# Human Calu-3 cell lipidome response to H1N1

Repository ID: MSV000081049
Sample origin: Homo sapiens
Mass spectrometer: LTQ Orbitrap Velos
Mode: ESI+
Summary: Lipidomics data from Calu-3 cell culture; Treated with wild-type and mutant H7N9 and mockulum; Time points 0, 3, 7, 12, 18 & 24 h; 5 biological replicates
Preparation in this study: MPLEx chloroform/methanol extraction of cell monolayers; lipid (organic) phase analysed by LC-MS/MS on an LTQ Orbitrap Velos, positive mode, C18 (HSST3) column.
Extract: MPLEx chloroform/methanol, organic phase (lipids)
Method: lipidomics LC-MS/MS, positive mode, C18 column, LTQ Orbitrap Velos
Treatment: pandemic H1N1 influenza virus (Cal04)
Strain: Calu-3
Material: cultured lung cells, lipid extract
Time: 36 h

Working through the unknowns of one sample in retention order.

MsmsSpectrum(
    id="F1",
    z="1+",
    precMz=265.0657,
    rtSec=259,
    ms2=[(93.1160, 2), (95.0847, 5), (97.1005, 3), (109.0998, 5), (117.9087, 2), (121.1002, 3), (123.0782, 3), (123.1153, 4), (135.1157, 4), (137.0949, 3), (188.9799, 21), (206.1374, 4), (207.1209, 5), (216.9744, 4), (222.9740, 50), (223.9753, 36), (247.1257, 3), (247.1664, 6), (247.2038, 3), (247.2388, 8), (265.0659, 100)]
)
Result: By mass alone: 97.1005 C7H13+, 95.0847 C7H11+. Formula: undetermined. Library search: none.

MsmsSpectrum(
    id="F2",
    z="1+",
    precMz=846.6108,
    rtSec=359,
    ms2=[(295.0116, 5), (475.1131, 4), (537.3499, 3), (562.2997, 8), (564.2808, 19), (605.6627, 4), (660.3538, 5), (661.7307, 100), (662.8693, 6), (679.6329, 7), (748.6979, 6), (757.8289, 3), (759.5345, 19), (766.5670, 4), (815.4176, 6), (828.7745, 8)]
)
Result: Tentative composition C46H87NO10P+. The selected precursor is its M+2 isotope peak.

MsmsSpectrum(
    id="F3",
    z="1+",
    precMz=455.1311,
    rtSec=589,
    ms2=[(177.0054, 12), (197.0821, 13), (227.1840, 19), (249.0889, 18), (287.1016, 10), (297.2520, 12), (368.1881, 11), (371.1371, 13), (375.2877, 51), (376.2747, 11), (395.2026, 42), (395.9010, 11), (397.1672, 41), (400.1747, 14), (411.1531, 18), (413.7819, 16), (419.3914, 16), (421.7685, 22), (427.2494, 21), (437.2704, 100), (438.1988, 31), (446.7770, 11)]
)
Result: Tentative composition C22H24NaO9+. Much of the strong signal is not assigned to this ion.

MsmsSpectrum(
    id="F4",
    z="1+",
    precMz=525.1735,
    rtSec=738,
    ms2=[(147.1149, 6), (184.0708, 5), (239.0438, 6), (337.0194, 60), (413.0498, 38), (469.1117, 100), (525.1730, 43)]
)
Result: Losses from the precursor: C4H8 to 469.1117. Tentative formulas, best first: C26H30NaO10+ (score 0.65, explains 90%). If right, neutral C26H30O10, [M+Na]+. If C26H30NaO10+: fragment formulas: 469.1117 C22H22NaO10+, 413.0498 C18H14NaO10+, 337.0194 C14H9O10+. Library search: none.

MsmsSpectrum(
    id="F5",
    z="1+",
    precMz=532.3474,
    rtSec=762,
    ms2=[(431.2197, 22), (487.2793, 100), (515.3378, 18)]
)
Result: Tentative formulas, best first: C27H50NO9+ (score 0.15, explains 47%). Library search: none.

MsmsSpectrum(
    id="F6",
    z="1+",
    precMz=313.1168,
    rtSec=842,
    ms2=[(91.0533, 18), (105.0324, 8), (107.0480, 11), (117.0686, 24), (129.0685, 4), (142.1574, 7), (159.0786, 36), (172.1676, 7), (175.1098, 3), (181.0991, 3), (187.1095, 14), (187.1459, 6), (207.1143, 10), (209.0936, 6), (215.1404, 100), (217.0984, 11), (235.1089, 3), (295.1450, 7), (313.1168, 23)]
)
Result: Losses from the precursor: H3PO4 to 215.1404. By mass alone: 91.0533 C7H7+. Often a marker: 91.0533 (benzyl or tropylium); isomers are possible. Formula: undetermined. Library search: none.

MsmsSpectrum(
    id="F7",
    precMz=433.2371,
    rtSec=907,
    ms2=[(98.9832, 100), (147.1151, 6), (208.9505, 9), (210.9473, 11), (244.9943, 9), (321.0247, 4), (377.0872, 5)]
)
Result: Tentative formulas, best first: C24H34KN4O+ (score 0.52, explains 37%). If right, neutral C24H34N4O, [M+K]+. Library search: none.

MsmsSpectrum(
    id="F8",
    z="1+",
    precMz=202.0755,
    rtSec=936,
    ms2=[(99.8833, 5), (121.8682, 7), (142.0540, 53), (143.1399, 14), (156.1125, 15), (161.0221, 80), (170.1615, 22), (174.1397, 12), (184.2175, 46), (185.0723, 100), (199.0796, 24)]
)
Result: Losses from the precursor: C2H4O2 to 142.0540. Formula: undetermined. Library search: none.

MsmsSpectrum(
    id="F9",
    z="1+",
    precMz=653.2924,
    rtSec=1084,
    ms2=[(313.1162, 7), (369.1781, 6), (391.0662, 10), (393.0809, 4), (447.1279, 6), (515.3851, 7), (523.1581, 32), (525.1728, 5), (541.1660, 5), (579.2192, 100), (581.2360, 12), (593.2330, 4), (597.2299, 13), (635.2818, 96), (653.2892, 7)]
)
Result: Losses from the precursor: H2O to 635.2818, C4H8 to 597.2299. Tentative formulas, best first: C31H45N2O13+ (score 0.52, explains 92%). If right, neutral C31H44N2O13, [M+H]+. If C31H45N2O13+: assigned ions: 635.2818 C31H43N2O12+, 597.2299 C27H37N2O13+, 593.2330 C28H37N2O12+, 581.2360 C27H37N2O12+, 579.2192 C27H35N2O12+, 541.1660 C23H29N2O13+, 523.1581 C23H27N2O12+, 447.1279 C22H23O10+, 391.0662 C18H15O10+. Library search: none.

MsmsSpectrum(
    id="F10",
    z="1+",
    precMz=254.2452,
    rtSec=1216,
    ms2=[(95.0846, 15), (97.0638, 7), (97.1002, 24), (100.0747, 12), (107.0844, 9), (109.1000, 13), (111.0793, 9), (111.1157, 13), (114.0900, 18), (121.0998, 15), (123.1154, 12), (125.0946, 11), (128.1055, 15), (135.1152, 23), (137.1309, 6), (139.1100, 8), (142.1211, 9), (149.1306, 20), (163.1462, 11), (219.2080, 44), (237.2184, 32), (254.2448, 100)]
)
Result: Losses from the precursor: NH3 to 237.2184, H2O + NH3 to 219.2080. By mass alone: 95.0846 C7H11+. Formula: undetermined. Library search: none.

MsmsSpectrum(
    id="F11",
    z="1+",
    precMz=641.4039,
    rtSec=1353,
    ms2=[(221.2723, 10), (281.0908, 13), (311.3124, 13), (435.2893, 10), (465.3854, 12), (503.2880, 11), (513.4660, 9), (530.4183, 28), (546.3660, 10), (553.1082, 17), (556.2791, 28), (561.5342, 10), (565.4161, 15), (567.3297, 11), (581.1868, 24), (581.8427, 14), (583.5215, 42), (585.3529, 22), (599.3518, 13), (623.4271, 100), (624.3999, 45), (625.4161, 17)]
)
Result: Tentative composition C36H58NaO8+. A better scan would help confirm this. Much of the strong signal is not assigned to this ion.

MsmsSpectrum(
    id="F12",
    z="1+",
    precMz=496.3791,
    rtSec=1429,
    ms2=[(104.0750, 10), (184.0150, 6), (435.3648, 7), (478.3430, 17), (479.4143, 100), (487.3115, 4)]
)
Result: Tentative composition C25H55NO6P+. A better scan would help confirm this. Much of the strong signal is not assigned to this ion.

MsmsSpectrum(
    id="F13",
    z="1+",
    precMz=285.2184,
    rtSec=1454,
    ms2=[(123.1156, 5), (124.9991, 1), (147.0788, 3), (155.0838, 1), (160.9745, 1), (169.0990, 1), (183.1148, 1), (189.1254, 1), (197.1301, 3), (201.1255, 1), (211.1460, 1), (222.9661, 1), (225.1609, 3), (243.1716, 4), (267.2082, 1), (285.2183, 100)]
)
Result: Losses from the precursor: H2O to 267.2082, C3H6 to 243.1716. Formula: undetermined. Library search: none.

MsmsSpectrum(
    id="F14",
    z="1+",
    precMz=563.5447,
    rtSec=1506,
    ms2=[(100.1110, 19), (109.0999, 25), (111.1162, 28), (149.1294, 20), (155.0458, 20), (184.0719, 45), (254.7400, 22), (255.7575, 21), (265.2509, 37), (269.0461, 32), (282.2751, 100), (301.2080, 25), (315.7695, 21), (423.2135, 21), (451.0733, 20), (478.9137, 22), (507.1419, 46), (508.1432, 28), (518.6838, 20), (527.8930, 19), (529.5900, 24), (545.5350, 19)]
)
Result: The ion at 282.2751 would be the monomer if this is a proton-bound dimer. Losses from the precursor: H2O to 545.5350. By mass alone: 111.1162 C8H15+. Formula: undetermined. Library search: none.

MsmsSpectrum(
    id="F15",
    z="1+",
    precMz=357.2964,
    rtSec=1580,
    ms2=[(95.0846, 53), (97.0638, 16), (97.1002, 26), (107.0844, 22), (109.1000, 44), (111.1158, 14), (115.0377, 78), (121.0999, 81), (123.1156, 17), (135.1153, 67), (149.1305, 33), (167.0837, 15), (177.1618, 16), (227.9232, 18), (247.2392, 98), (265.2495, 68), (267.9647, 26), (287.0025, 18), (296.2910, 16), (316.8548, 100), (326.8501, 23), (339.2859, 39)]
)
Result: Losses from the precursor: H2O to 339.2859. By mass alone: 95.0846 C7H11+. Formula: undetermined. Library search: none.

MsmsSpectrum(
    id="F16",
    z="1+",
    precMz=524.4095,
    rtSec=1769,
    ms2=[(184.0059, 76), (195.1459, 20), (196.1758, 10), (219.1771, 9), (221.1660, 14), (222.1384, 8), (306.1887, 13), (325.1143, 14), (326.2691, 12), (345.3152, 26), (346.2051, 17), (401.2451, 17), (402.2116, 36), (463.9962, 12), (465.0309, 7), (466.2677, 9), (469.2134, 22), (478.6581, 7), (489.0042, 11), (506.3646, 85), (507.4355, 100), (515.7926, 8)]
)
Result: Tentative composition C27H59NO6P+. A better scan would help confirm this. Much of the strong signal is not assigned to this ion.

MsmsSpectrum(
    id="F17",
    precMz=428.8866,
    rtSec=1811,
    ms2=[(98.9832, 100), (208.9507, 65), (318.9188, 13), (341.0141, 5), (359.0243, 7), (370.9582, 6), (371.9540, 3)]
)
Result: Reads as inorganic or metal-containing ion.

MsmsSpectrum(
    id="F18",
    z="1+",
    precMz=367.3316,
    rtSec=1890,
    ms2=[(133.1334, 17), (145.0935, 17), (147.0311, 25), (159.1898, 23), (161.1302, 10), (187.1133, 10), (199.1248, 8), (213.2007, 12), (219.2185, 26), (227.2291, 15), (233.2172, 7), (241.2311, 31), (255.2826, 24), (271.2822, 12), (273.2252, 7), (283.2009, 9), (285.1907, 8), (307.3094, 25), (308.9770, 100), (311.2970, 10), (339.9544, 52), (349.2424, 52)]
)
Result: Losses from the precursor: C2H4O2 to 307.3094. By mass alone: 133.1334 C6H17N2O+. Formula: undetermined. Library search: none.

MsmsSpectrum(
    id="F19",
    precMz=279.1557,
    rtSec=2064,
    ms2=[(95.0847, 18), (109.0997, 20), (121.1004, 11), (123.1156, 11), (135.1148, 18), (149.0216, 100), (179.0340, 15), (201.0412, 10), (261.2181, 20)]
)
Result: By mass alone: 121.1004 C9H13+, 95.0847 C7H11+. Formula: undetermined. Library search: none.

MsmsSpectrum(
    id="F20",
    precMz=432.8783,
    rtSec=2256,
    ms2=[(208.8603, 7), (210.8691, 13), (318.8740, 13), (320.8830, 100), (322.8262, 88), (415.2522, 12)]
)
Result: Reads as inorganic or metal-containing ion.

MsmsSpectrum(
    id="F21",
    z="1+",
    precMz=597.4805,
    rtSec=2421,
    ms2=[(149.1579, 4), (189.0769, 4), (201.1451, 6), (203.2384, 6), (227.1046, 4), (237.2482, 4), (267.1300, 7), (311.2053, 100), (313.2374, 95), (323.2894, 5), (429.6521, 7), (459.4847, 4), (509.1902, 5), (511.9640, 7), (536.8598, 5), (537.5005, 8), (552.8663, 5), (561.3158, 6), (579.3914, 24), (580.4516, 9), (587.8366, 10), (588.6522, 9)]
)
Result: Formula: undetermined. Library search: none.

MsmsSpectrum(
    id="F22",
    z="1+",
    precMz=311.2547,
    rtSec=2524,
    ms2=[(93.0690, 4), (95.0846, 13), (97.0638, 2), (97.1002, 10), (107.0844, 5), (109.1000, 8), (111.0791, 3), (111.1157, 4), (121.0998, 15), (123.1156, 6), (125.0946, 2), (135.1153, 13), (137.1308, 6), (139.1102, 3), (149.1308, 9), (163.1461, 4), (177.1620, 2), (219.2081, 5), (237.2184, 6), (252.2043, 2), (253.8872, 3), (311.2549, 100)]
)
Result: By mass alone: 93.0690 C7H9+. Formula: undetermined. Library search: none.
